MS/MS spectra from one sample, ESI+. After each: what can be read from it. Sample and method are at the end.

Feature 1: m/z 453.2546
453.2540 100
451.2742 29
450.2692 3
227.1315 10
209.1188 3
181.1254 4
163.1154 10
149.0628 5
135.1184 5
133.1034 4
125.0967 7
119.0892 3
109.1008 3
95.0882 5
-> Low-mass fragments fit 135.1184 C10H15+. Elutes at 319 s.

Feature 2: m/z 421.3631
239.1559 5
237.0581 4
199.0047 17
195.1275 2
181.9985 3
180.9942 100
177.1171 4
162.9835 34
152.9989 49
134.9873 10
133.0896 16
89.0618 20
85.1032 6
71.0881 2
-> Low-mass fragments fit 89.0618 C4H9O2+, 85.1032 C6H13+. Commonly read as 89.0618 (polyethylene glycol unit), though other structures fit. Elutes at 452 s.

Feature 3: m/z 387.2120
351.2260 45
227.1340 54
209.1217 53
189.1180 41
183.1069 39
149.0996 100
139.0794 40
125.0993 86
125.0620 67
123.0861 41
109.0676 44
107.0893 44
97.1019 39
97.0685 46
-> Low-mass fragments fit 97.1019 C7H13+. Elutes at 264 s.

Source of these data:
Organism: Homo sapiens
Mass spectrometer: maXis
Study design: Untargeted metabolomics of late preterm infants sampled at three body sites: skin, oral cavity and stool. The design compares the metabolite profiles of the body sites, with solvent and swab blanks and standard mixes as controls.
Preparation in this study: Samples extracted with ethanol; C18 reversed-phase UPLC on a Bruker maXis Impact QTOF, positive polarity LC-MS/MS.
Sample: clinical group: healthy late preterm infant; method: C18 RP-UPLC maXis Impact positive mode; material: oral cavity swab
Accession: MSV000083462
